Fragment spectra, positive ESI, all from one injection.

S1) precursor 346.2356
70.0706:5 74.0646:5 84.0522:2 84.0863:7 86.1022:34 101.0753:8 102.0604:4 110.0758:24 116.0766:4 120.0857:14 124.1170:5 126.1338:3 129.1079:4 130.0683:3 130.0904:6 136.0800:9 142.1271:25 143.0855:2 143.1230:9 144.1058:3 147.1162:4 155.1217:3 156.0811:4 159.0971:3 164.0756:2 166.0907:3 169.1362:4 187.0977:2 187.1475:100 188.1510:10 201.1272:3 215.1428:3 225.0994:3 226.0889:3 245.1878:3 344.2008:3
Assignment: Best ion formula, uncertain: C16H32N3O5+. This scan alone may not settle the call. Observed at 193 s.

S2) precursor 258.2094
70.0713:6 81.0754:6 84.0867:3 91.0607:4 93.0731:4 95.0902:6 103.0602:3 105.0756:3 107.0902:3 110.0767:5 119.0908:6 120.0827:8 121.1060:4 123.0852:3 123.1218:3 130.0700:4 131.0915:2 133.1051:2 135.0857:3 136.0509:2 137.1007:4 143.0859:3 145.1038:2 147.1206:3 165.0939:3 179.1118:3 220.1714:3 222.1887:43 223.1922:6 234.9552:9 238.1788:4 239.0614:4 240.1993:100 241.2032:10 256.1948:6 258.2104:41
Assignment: Best ion formula, uncertain: C14H28NO3+. This scan alone may not settle the call. Observed at 200 s.

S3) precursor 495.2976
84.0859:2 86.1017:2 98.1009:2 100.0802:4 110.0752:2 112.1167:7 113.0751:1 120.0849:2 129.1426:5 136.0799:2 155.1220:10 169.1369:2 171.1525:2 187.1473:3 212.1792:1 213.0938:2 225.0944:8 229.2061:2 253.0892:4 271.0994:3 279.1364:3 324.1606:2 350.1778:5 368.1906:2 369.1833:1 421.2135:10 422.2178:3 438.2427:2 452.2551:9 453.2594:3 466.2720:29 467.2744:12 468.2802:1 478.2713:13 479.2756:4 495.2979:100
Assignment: Likely formula C28H38N4O4 ([M+H]+, ion C28H39N4O4+). Estimated probability 0.77. Observed at 194 s.
Fragment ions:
- m/z 495.2979 C28H39N4O4+ (precursor)
- m/z 478.2713 C28H36N3O4+ (loss of NH3)
- m/z 466.2720 C27H36N3O4+ (loss of CH3N)
- m/z 452.2551 C26H34N3O4+ (loss of C2H5N)
- m/z 438.2427 C25H32N3O4+ (loss of C3H7N)
- m/z 421.2135 C25H29N2O4+ (loss of C3H10N2)
- m/z 369.1833 C21H25N2O4+ (loss of C7H14N2)
- m/z 350.1778 C22H24NO3+ (loss of C6H15N3O)
- m/z 324.1606 C20H22NO3+ (loss of C8H17N3O)
- m/z 279.1364 C14H19N2O4+
- m/z 253.0892 C16H13O3+
- m/z 213.0938 C14H13O2+
Structure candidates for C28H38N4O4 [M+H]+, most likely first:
- O=C1CC2NCCCNCCCCN(CCCN1)C(=O)CCc1ccc(O)c(c1)Oc1ccc2cc1 (in silico) (0.17)
- not listed (0.83)

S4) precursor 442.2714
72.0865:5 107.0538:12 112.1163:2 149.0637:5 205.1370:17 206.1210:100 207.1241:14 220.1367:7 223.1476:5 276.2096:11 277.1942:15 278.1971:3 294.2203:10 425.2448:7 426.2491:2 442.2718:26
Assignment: Best ion formula, uncertain: C25H36N3O4+. This scan alone may not settle the call. Much of the strong signal is not assigned to this ion. Observed at 204 s.

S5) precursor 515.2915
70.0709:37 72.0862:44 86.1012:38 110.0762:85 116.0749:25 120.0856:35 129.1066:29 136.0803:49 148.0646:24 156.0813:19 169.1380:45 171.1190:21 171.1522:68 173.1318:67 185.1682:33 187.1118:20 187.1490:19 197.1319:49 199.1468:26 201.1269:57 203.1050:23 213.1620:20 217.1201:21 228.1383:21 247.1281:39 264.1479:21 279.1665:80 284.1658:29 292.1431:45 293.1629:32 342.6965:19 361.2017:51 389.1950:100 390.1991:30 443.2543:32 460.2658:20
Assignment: No annotation. Observed at 190 s.

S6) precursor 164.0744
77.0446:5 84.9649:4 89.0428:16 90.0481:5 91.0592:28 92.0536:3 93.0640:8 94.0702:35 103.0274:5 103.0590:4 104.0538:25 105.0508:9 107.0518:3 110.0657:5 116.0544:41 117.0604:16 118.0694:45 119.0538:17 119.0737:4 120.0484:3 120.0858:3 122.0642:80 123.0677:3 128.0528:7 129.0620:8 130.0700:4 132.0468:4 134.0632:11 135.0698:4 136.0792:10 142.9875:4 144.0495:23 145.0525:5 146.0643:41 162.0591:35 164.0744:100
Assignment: Best ion formula, uncertain: C6H14NO2S+. This scan alone may not settle the call. Estimated probability 0.86. Observed at 193 s.
Fragment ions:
- m/z 164.0744 C6H14NO2S+ (precursor)
- m/z 146.0643 C6H12NOS+ (loss of H2O)
- m/z 136.0792 C5H14NOS+ (loss of CO)
- m/z 134.0632 C5H12NOS+ (loss of CH2O)
- m/z 128.0528 C6H10NS+ (loss of 2 H2O)
- m/z 122.0642 C4H12NOS+ (loss of C2H2O)
- m/z 120.0858 C5H14NS+ (loss of CO2)
- m/z 120.0484 C4H10NOS+ (loss of C2H4O)
- m/z 119.0538 C5H11OS+ (loss of CH3NO)
- m/z 118.0694 C5H12NS+ (loss of CH2O2)
- m/z 116.0544 C5H10NS+ (loss of CH4O2)
- m/z 107.0518 C4H11OS+ (loss of C2H3NO)
- m/z 104.0538 C4H10NS+ (loss of C2H4O2)
- m/z 103.0590 C5H11S+ (loss of CH3NO2)
- m/z 91.0592 C4H11S+ (loss of C2H3NO2)
- m/z 89.0428 C4H9S+ (loss of C2H5NO2)

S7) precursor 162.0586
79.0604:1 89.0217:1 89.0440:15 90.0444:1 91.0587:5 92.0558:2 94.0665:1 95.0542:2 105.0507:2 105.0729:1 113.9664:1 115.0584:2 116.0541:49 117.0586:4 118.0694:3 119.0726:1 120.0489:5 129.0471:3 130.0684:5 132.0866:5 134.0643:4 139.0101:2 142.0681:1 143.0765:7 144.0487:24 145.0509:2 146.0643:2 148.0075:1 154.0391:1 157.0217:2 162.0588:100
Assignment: Likely formula C6H11NO2S ([M+H]+, ion C6H12NO2S+). Estimated probability 0.71. Observed at 202 s.
Fragment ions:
- m/z 162.0588 C6H12NO2S+ (precursor)
- m/z 144.0487 C6H10NOS+ (loss of H2O)
- m/z 134.0643 C5H12NOS+ (loss of CO)
- m/z 120.0489 C4H10NOS+ (loss of C2H2O)
- m/z 118.0694 C5H12NS+ (loss of CO2)
- m/z 116.0541 C5H10NS+ (loss of CH2O2)
- m/z 91.0587 C4H11S+ (loss of C2HNO2)

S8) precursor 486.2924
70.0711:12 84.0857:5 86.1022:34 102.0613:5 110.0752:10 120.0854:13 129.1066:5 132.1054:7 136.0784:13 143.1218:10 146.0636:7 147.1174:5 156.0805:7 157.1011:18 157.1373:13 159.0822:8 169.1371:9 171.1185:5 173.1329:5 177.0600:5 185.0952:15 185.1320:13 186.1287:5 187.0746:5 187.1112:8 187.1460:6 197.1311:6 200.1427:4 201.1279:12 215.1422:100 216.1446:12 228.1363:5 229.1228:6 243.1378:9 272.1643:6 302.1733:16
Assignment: Likely formula C22H39N5O7 ([M+H]+, ion C22H40N5O7+). Likely class: Polypeptides. This scan alone may not settle the call. Estimated probability 0.89. Observed at 188 s.
Fragment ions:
- m/z 302.1733 C13H24N3O5+ (loss of C9H16N2O2)
- m/z 229.1228 C15H17O2+
- m/z 228.1363 C10H18N3O3+
- m/z 201.1279 C14H17O+
- m/z 197.1311 C10H17N2O2+
- m/z 187.1460 C9H19N2O2+
- m/z 186.1287 C13H16N+
- m/z 173.1329 C13H17+
- m/z 171.1185 C13H15+
- m/z 159.0822 C11H11O+
- m/z 157.1011 C12H13+
- m/z 156.0805 C11H10N+
- m/z 147.1174 C11H15+
Structure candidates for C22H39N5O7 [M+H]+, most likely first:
- CC(C)CC(N)C(=O)NC(C)C(=O)NC(CO)C(=O)N1CCCC1C(=O)NC(C(=O)O)C(C)C (in silico) (0.07)
- CC(C)CC(NC(=O)C(C)N)C(=O)NC(CO)C(=O)N1CCCC1C(=O)NC(C(=O)O)C(C)C (in silico) (0.03)
- not listed (0.90)

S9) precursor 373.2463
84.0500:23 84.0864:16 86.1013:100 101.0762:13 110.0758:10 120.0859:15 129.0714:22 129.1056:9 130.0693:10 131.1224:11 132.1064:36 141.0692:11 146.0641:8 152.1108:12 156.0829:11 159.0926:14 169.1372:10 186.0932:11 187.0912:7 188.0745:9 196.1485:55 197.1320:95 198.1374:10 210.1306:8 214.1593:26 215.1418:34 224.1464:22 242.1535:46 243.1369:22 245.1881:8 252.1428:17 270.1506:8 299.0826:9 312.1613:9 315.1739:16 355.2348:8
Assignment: Best ion formula, uncertain: C17H33N4O5+. Observed at 201 s.

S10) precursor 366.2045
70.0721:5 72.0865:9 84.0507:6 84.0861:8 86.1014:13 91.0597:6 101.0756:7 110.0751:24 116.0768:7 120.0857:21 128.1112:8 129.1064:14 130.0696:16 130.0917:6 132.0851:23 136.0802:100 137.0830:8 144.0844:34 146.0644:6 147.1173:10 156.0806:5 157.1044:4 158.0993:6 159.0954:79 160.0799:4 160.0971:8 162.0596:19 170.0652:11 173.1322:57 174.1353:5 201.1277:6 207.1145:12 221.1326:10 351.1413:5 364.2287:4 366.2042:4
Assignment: The ion is C18H28N3O5+. This scan alone may not settle the call. Much of the strong signal is not assigned to this ion. Observed at 190 s.

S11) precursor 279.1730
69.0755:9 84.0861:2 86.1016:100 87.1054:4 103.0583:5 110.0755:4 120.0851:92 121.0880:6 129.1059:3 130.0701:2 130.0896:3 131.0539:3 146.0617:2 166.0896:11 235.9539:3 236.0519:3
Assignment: The ion is C15H23N2O3+. This scan alone may not settle the call. Much of the strong signal is not assigned to this ion. Observed at 192 s.

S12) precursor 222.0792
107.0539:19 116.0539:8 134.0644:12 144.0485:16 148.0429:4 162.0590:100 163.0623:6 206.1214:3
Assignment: Likely formula C8H15NO4S ([M+H]+, ion C8H16NO4S+). Estimated probability 0.80. Observed at 203 s.
Fragment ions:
- m/z 162.0590 C6H12NO2S+ (loss of C2H4O2)
- m/z 148.0429 C5H10NO2S+ (loss of C3H6O2)
- m/z 144.0485 C6H10NOS+ (loss of C2H6O3)
- m/z 134.0644 C5H12NOS+ (loss of C3H4O3)
- m/z 116.0539 C5H10NS+ (loss of C3H6O4)
- m/z 107.0539 C4H11OS+ (loss of C4H5NO3)

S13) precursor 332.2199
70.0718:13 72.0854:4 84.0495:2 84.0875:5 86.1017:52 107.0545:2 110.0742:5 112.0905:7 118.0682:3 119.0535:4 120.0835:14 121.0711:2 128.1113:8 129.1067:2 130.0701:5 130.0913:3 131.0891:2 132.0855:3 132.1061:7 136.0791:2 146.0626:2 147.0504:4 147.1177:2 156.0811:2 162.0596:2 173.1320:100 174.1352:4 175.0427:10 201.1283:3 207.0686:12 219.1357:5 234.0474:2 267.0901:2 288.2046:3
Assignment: Best ion formula, uncertain: C15H30N3O5+. Observed at 204 s.

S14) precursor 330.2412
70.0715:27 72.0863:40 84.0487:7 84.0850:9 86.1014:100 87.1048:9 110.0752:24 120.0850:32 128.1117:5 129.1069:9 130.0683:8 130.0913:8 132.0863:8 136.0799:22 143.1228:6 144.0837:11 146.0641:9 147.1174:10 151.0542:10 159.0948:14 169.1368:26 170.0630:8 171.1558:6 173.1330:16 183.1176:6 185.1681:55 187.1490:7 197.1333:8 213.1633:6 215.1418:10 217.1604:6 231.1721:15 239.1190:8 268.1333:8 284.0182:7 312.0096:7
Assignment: Best ion formula, uncertain: C16H32N3O4+. This scan alone may not settle the call. Much of the strong signal is not assigned to this ion. Observed at 191 s.

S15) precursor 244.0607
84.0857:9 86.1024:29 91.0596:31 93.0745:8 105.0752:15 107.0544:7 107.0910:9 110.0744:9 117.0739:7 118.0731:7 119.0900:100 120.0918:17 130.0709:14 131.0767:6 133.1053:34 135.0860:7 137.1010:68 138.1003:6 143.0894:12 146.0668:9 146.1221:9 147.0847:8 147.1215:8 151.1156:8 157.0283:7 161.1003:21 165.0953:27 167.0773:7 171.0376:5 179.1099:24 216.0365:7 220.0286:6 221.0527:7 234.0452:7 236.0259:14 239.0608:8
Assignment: Best ion formula, uncertain: C8H15NNaO4S+. This ion alone may not settle the call. Much of the strong signal is not assigned to this ion. Observed at 203 s.

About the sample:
Organism: Mus musculus
Acquired on: impact
Infection phase: pre
Health: Chagas disease (infected)
Material: feces
Extract: 50% methanol
Method: LC-MS C18 positive ESI, maXis Impact
Latitude and longitude as deposited: 32.84 N, 117.26 W
Time: day 0 post-infection
Treatment: Trypanosoma cruzi infection (CL+Luc)
